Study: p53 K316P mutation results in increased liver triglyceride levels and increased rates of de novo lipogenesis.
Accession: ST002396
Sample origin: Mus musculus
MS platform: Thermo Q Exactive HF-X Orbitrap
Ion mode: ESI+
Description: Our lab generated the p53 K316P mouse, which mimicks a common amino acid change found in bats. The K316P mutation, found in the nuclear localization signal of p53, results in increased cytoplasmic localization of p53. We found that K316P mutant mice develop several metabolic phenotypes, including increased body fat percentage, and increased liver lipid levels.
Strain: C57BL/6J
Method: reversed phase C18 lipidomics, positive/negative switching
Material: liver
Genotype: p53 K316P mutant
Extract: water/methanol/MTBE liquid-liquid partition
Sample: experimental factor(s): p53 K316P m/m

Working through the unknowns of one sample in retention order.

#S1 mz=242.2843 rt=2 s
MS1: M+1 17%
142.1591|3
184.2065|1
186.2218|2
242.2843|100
[M]+ of C16H36N, probably Tetrabutylammonium, CCCC[N+](CCCC)(CCCC)CCCC.
Peak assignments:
242.2843: C16H36N+ (precursor)
186.2218: C12H28N+ (C4H8 lost)
184.2065: C12H26N+ (C4H10 lost)
142.1591: C9H20N+
Candidates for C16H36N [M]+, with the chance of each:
Tetrabutylammonium, CCCC[N+](CCCC)(CCCC)CCCC 0.87
none of these 0.13

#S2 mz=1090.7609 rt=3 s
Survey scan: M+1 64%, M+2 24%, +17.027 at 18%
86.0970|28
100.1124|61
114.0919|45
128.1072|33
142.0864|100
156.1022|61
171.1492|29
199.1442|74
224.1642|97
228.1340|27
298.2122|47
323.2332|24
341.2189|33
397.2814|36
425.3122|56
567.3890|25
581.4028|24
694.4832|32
Ion C55H100N11O11+, likely [M+H]+ of C55H99N11O11; structure open.
Peak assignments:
323.2332: C18H31N2O3+
228.1340: C8H16N6O2+•
224.1642: C11H20N4O+•
199.1442: C10H19N2O2+
171.1492: C9H19N2O+
156.1022: C8H14NO2+
142.0864: C7H12NO2+
128.1072: C7H14NO+
114.0919: C6H12NO+
100.1124: C6H14N+
86.0970: C5H12N+
Candidates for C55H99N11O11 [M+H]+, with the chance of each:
CCC1NC(=O)CN(C)C(=O)C(C(C)C)N(C)C(=O)C(CC(C)C)N(C)C(=O)C(CC(C)C)N(C)C(=O)C(C)NC(=O)C(C)NC(=O)C(CC(C)C)N(C)C(=O)C(C(C)C)NC(=O)C(CC(C)C)N(C)C(=O)CN(C)C1=O 0.17
none of these 0.83

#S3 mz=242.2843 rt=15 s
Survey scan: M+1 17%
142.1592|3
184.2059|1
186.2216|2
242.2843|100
[M]+ of C16H36N, probably Tetrabutylammonium, CCCC[N+](CCCC)(CCCC)CCCC.
Peak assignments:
242.2843: C16H36N+ (precursor)
186.2216: C12H28N+ (C4H8 lost)
184.2059: C12H26N+ (C4H10 lost)
142.1592: C9H20N+
Candidates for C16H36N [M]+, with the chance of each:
Tetrabutylammonium, CCCC[N+](CCCC)(CCCC)CCCC 0.87
none of these 0.13

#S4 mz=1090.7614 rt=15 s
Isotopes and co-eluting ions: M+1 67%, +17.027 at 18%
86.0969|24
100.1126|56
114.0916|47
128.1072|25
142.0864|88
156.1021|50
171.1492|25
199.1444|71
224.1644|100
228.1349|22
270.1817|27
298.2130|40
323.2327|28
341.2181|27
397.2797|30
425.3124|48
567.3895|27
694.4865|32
Ion C55H100N11O11+, likely [M+H]+ of C55H99N11O11; structure open.
Peak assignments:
298.2130: C15H28N3O3+
270.1817: C13H24N3O3+
228.1349: C10H18N3O3+
199.1444: C10H19N2O2+
171.1492: C9H19N2O+
156.1021: C8H14NO2+
142.0864: C7H12NO2+
128.1072: C7H14NO+
114.0916: C6H12NO+
100.1126: C6H14N+
86.0969: C5H12N+
Candidates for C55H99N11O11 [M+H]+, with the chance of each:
CCC1NC(=O)CN(C)C(=O)C(C(C)C)N(C)C(=O)C(CC(C)C)N(C)C(=O)C(CC(C)C)N(C)C(=O)C(C)NC(=O)C(C)NC(=O)C(CC(C)C)N(C)C(=O)C(C(C)C)NC(=O)C(CC(C)C)N(C)C(=O)CN(C)C1=O 0.17
none of these 0.83

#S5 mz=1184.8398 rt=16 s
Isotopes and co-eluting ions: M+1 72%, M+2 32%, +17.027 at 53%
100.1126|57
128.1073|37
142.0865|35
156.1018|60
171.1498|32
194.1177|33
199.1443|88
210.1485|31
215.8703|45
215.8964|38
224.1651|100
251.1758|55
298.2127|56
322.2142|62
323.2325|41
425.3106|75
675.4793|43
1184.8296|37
Tentatively CC=CCC(C)C=C1C(=O)NC(CC)C(=O)N(C)CC(=O)N(C)C(CC(C)C)C(=O)NC(C(C)C)C(=O)N(C)C(CC(C)C)C(=O)NC(C)C(=O)NC(C)C(=O)N(C)C(CC(C)C)C(=O)N(C)C(CC(C)C)C(=O)N(C)C(C(C)C)C(=O)N1C or a related isomer (C62H109N11O11, [M+H]+).
Peak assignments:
1184.8296: C62H110N11O11+ (precursor)
322.2142: C17H28N3O3+
298.2127: C15H28N3O3+
251.1758: C14H23N2O2+
224.1651: C13H22NO2+
210.1485: C10H18N4O+•
199.1443: C10H19N2O2+
194.1177: C11H16NO2+
171.1498: C9H19N2O+
156.1018: C8H14NO2+
142.0865: C7H12NO2+
128.1073: C7H14NO+
100.1126: C6H14N+
Candidates, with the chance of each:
CC=CCC(C)C=C1C(=O)NC(CC)C(=O)N(C)CC(=O)N(C)C(CC(C)C)C(=O)NC(C(C)C)C(=O)N(C)C(CC(C)C)C(=O)NC(C)C(=O)NC(C)C(=O)N(C)C(CC(C)C)C(=O)N(C)C(CC(C)C)C(=O)N(C)C(C(C)C)C(=O)N1C as [M+H]+ 0.21
CC=CCC(C)C1CC(C)C2C(=O)N(C)C1C(=O)NC(CC)C(=O)N(C)CC(=O)N(C)C(CC(C)C)C(=O)NC(C(C)C)C(=O)N(C)C(CC(C)C)C(=O)NC(C)C(=O)NC(C)C(=O)N(C)C(CC(C)C)C(=O)N(C)C(CC(C)C)C(=O)N2C as [M+H]+ 0.05
Isocyclosporin A, CC=CCC(C)C1OC(=O)C(C(C)C)N(C)C(=O)C(CC(C)C)N(C)C(=O)C(CC(C)C)N(C)C(=O)C(C)NC(=O)C(C)NC(=O)C(CC(C)C)N(C)C(=O)C(C(C)C)NC(=O)C(CC(C)C)N(C)C(=O)CN(C)C(=O)C(CC)NC(=O)C1NC as [M+H-H2O]+ 0.03
none of these 0.71

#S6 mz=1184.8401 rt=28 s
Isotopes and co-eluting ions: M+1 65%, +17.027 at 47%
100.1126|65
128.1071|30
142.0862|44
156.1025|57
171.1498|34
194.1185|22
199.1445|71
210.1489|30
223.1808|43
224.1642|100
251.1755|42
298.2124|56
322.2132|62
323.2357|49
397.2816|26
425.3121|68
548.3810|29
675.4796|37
Tentatively CC=CCC(C)C=C1C(=O)NC(CC)C(=O)N(C)CC(=O)N(C)C(CC(C)C)C(=O)NC(C(C)C)C(=O)N(C)C(CC(C)C)C(=O)NC(C)C(=O)NC(C)C(=O)N(C)C(CC(C)C)C(=O)N(C)C(CC(C)C)C(=O)N(C)C(C(C)C)C(=O)N1C or a related isomer (C62H109N11O11, [M+H]+).
Peak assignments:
323.2357: C21H29N3+•
322.2132: C17H28N3O3+
298.2124: C13H26N6O2+•
251.1755: C14H23N2O2+
224.1642: C11H20N4O+•
223.1808: C13H23N2O+
210.1489: C12H20NO2+
199.1445: C10H19N2O2+
194.1185: C11H16NO2+
171.1498: C9H19N2O+
156.1025: C8H14NO2+
142.0862: C7H12NO2+
128.1071: C7H14NO+
100.1126: C6H14N+
Candidates, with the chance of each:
CC=CCC(C)C=C1C(=O)NC(CC)C(=O)N(C)CC(=O)N(C)C(CC(C)C)C(=O)NC(C(C)C)C(=O)N(C)C(CC(C)C)C(=O)NC(C)C(=O)NC(C)C(=O)N(C)C(CC(C)C)C(=O)N(C)C(CC(C)C)C(=O)N(C)C(C(C)C)C(=O)N1C as [M+H]+ 0.21
CC=CCC(C)C1CC(C)C2C(=O)N(C)C1C(=O)NC(CC)C(=O)N(C)CC(=O)N(C)C(CC(C)C)C(=O)NC(C(C)C)C(=O)N(C)C(CC(C)C)C(=O)NC(C)C(=O)NC(C)C(=O)N(C)C(CC(C)C)C(=O)N(C)C(CC(C)C)C(=O)N2C as [M+H]+ 0.05
Isocyclosporin A, CC=CCC(C)C1OC(=O)C(C(C)C)N(C)C(=O)C(CC(C)C)N(C)C(=O)C(CC(C)C)N(C)C(=O)C(C)NC(=O)C(C)NC(=O)C(CC(C)C)N(C)C(=O)C(C(C)C)NC(=O)C(CC(C)C)N(C)C(=O)CN(C)C(=O)C(CC)NC(=O)C1NC as [M+H-H2O]+ 0.03
none of these 0.71

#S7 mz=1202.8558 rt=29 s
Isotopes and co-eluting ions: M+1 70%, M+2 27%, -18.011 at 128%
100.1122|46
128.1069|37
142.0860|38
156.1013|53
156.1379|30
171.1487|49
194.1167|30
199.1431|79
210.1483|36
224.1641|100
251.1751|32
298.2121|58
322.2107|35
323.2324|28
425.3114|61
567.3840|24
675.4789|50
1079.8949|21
Small ions: 100.1122 C6H14N+.

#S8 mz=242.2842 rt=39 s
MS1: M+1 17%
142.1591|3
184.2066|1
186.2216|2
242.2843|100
[M]+ of C16H36N, probably Tetrabutylammonium, CCCC[N+](CCCC)(CCCC)CCCC.
Peak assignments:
242.2843: C16H36N+ (precursor)
186.2216: C12H28N+ (C4H8 lost)
184.2066: C12H26N+ (C4H10 lost)
142.1591: C9H20N+
Candidates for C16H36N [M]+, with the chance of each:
Tetrabutylammonium, CCCC[N+](CCCC)(CCCC)CCCC 0.87
none of these 0.13

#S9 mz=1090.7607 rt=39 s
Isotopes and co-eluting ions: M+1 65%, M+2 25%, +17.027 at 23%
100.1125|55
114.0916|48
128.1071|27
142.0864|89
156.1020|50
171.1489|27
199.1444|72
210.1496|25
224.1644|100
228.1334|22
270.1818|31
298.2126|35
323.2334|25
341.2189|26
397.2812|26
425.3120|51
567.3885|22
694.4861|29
Ion C55H100N11O11+, likely [M+H]+ of C55H99N11O11; structure open.
Peak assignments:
323.2334: C18H31N2O3+
270.1818: C13H24N3O3+
210.1496: C12H20NO2+
199.1444: C10H19N2O2+
156.1020: C8H14NO2+
142.0864: C7H12NO2+
128.1071: C7H14NO+
114.0916: C6H12NO+
100.1125: C6H14N+
Candidates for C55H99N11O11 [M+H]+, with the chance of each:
CCC1NC(=O)CN(C)C(=O)C(C(C)C)N(C)C(=O)C(CC(C)C)N(C)C(=O)C(CC(C)C)N(C)C(=O)C(C)NC(=O)C(C)NC(=O)C(CC(C)C)N(C)C(=O)C(C(C)C)NC(=O)C(CC(C)C)N(C)C(=O)CN(C)C1=O 0.17
none of these 0.83

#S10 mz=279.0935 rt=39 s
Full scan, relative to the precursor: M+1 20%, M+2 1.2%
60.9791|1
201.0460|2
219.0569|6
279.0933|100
Composition C18H16OP+; not identified further. This scan alone may not settle the call.

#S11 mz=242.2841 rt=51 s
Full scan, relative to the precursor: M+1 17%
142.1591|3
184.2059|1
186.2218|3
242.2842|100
[M]+ of C16H36N, probably Tetrabutylammonium, CCCC[N+](CCCC)(CCCC)CCCC. Class: Organonitrogen compounds.
Peak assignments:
242.2842: C16H36N+ (precursor)
186.2218: C12H28N+ (C4H8 lost)
184.2059: C12H26N+ (C4H10 lost)
142.1591: C9H20N+
Candidates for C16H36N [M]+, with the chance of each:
Tetrabutylammonium, CCCC[N+](CCCC)(CCCC)CCCC 0.87
none of these 0.13

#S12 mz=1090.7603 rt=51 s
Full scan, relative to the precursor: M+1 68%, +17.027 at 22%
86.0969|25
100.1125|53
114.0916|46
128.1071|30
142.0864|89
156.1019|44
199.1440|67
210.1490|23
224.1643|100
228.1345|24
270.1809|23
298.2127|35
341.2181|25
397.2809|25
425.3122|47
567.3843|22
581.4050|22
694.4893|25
Ion C55H100N11O11+, likely [M+H]+ of C55H99N11O11; structure open.
Peak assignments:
298.2127: C15H28N3O3+
270.1809: C11H22N6O2+•
228.1345: C10H18N3O3+
224.1643: C11H20N4O+•
210.1490: C12H20NO2+
199.1440: C10H19N2O2+
156.1019: C8H14NO2+
142.0864: C7H12NO2+
128.1071: C7H14NO+
114.0916: C6H12NO+
100.1125: C6H14N+
86.0969: C5H12N+
Candidates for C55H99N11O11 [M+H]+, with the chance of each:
CCC1NC(=O)CN(C)C(=O)C(C(C)C)N(C)C(=O)C(CC(C)C)N(C)C(=O)C(CC(C)C)N(C)C(=O)C(C)NC(=O)C(C)NC(=O)C(CC(C)C)N(C)C(=O)C(C(C)C)NC(=O)C(CC(C)C)N(C)C(=O)CN(C)C1=O 0.17
none of these 0.83

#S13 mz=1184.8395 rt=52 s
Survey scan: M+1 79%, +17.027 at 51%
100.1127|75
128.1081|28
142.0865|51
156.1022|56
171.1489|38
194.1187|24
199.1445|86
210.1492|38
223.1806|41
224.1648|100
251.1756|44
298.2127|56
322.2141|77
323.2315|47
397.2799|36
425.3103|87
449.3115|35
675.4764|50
Tentatively CC=CCC(C)C=C1C(=O)NC(CC)C(=O)N(C)CC(=O)N(C)C(CC(C)C)C(=O)NC(C(C)C)C(=O)N(C)C(CC(C)C)C(=O)NC(C)C(=O)NC(C)C(=O)N(C)C(CC(C)C)C(=O)N(C)C(CC(C)C)C(=O)N(C)C(C(C)C)C(=O)N1C or a related isomer (C62H109N11O11, [M+H]+).
Peak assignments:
322.2141: C17H28N3O3+
298.2127: C15H28N3O3+
251.1756: C14H23N2O2+
224.1648: C13H22NO2+
223.1806: C13H23N2O+
210.1492: C12H20NO2+
199.1445: C10H19N2O2+
194.1187: C11H16NO2+
156.1022: C8H14NO2+
142.0865: C7H12NO2+
128.1081: C7H14NO+
100.1127: C6H14N+
Candidates, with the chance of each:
CC=CCC(C)C=C1C(=O)NC(CC)C(=O)N(C)CC(=O)N(C)C(CC(C)C)C(=O)NC(C(C)C)C(=O)N(C)C(CC(C)C)C(=O)NC(C)C(=O)NC(C)C(=O)N(C)C(CC(C)C)C(=O)N(C)C(CC(C)C)C(=O)N(C)C(C(C)C)C(=O)N1C as [M+H]+ 0.21
CC=CCC(C)C1CC(C)C2C(=O)N(C)C1C(=O)NC(CC)C(=O)N(C)CC(=O)N(C)C(CC(C)C)C(=O)NC(C(C)C)C(=O)N(C)C(CC(C)C)C(=O)NC(C)C(=O)NC(C)C(=O)N(C)C(CC(C)C)C(=O)N(C)C(CC(C)C)C(=O)N2C as [M+H]+ 0.05
Isocyclosporin A, CC=CCC(C)C1OC(=O)C(C(C)C)N(C)C(=O)C(CC(C)C)N(C)C(=O)C(CC(C)C)N(C)C(=O)C(C)NC(=O)C(C)NC(=O)C(CC(C)C)N(C)C(=O)C(C(C)C)NC(=O)C(CC(C)C)N(C)C(=O)CN(C)C(=O)C(CC)NC(=O)C1NC as [M+H-H2O]+ 0.03
none of these 0.71

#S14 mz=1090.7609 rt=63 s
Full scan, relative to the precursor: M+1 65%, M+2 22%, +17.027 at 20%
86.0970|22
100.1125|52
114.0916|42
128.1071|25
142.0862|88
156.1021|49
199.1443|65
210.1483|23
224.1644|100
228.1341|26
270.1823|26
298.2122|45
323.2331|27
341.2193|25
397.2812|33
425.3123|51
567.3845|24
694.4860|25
Ion C55H100N11O11+, likely [M+H]+ of C55H99N11O11; structure open.
Peak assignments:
298.2122: C13H26N6O2+•
270.1823: C13H24N3O3+
210.1483: C10H18N4O+•
199.1443: C10H19N2O2+
156.1021: C8H14NO2+
142.0862: C7H12NO2+
128.1071: C7H14NO+
114.0916: C6H12NO+
100.1125: C6H14N+
86.0970: C5H12N+
Candidates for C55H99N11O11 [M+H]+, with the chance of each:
CCC1NC(=O)CN(C)C(=O)C(C(C)C)N(C)C(=O)C(CC(C)C)N(C)C(=O)C(CC(C)C)N(C)C(=O)C(C)NC(=O)C(C)NC(=O)C(CC(C)C)N(C)C(=O)C(C(C)C)NC(=O)C(CC(C)C)N(C)C(=O)CN(C)C1=O 0.17
none of these 0.83

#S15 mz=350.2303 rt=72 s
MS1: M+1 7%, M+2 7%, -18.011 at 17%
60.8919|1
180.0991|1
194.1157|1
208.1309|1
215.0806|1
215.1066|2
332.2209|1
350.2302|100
Tentative composition C18H33NNaO4+. This scan alone may not settle the call.

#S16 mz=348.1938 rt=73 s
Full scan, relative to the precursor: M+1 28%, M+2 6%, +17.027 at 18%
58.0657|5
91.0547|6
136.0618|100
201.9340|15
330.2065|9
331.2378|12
Composition C18H31KNO3+; not identified further. Another ion of the same compound would help confirm this.

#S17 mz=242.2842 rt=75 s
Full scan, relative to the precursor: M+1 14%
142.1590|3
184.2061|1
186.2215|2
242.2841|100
[M]+ of C16H36N, probably Tetrabutylammonium, CCCC[N+](CCCC)(CCCC)CCCC.
Peak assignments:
242.2841: C16H36N+ (precursor)
186.2215: C12H28N+ (C4H8 lost)
184.2061: C12H26N+ (C4H10 lost)
142.1590: C9H20N+
Candidates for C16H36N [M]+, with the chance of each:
Tetrabutylammonium, CCCC[N+](CCCC)(CCCC)CCCC 0.87
none of these 0.13

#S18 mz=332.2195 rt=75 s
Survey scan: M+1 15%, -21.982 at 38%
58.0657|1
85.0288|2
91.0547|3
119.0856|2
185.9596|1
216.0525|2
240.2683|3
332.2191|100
Composition C18H31NNaO3+; not identified further. Another ion of the same compound would help confirm this.
Peak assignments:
332.2191: C18H31NNaO3+ (precursor)
119.0856: C9H11+
91.0547: C7H7+
85.0288: C4H5O2+
58.0657: C3H8N+

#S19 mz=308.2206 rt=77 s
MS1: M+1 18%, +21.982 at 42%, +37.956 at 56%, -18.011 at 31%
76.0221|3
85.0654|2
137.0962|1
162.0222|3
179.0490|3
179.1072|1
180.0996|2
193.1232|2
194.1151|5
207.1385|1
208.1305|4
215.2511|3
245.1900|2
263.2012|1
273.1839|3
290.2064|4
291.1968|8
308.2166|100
Losses from the precursor: H2O + NH3 to 273.1839, CH3NO to 263.2012. Small ions: 85.0654 C5H9O+.

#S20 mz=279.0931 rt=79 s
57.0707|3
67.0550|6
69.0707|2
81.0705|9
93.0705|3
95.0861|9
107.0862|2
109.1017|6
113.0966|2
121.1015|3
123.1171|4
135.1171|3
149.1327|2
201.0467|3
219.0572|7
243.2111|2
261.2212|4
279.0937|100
Composition C18H16OP+; not identified further. The spectrum may be mixed.

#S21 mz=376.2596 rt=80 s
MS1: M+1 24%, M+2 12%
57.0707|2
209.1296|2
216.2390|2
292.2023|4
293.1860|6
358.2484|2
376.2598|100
[M+H]+ of C21H33N3O3; best candidate, uncertain: CC(C)(C)C(=O)Nc1cc(NC(=O)C(C)(C)C)cc(NC(=O)C(C)(C)C)c1.
Peak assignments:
376.2598: C21H34N3O3+ (precursor)
293.1860: C16H25N2O3+ (C5H9N lost)
292.2023: C16H26N3O2+ (C5H8O lost)
209.1296: C11H17N2O2+
57.0707: C4H9+
Candidates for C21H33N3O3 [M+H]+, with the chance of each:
CC(C)(C)C(=O)Nc1cc(NC(=O)C(C)(C)C)cc(NC(=O)C(C)(C)C)c1 0.60
N-[3,5-bis(2-methylbutanoylamino)phenyl]-2-methylbutanamide, CCC(C)C(=O)Nc1cc(NC(=O)C(C)CC)cc(NC(=O)C(C)CC)c1 0.06
CC(C)(C)C(=O)Nc1cccc(NC(=O)C(C)(C)C)c1NC(=O)C(C)(C)C 0.04
none of these 0.30

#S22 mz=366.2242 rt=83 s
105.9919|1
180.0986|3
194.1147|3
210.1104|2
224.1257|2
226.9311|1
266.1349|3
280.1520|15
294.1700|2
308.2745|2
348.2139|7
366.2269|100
Ion C18H33NNaO5+, likely [M+Na]+ of C18H33NO5; structure open. The spectrum may be mixed.
Peak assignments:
366.2269: C18H33NNaO5+ (precursor)
280.1520: C13H23NNaO4+ (C5H10O lost)
224.1257: C10H19NNaO3+
210.1104: C9H17NNaO3+

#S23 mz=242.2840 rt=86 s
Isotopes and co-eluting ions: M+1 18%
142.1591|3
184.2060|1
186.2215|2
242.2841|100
[M]+ of C16H36N, probably Tetrabutylammonium, CCCC[N+](CCCC)(CCCC)CCCC.
Peak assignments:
242.2841: C16H36N+ (precursor)
186.2215: C12H28N+ (C4H8 lost)
184.2060: C12H26N+ (C4H10 lost)
142.1591: C9H20N+
Candidates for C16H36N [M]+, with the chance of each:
Tetrabutylammonium, CCCC[N+](CCCC)(CCCC)CCCC 0.87
none of these 0.13

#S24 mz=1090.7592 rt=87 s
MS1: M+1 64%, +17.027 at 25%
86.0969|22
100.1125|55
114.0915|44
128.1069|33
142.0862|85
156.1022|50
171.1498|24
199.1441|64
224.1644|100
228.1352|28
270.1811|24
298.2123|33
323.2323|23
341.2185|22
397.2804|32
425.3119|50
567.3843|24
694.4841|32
Ion C55H100N11O11+, likely [M+H]+ of C55H99N11O11; structure open.
Peak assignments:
323.2323: C14H27N8O+
298.2123: C13H26N6O2+•
270.1811: C11H22N6O2+•
228.1352: C10H18N3O3+
199.1441: C10H19N2O2+
171.1498: C9H19N2O+
156.1022: C8H14NO2+
142.0862: C7H12NO2+
128.1069: C7H14NO+
114.0915: C6H12NO+
100.1125: C6H14N+
86.0969: C5H12N+
Candidates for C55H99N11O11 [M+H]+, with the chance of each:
CCC1NC(=O)CN(C)C(=O)C(C(C)C)N(C)C(=O)C(CC(C)C)N(C)C(=O)C(CC(C)C)N(C)C(=O)C(C)NC(=O)C(C)NC(=O)C(CC(C)C)N(C)C(=O)C(C(C)C)NC(=O)C(CC(C)C)N(C)C(=O)CN(C)C1=O 0.17
none of these 0.83

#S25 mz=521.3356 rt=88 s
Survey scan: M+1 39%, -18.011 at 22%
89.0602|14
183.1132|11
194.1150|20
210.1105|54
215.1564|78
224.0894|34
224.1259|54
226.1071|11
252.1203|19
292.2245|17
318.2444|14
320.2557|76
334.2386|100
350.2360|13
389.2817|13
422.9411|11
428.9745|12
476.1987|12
Formula candidates: C25H50N2O7P+ (score 0.29, explains 79%). Small ions: 89.0602 C4H9O2+.
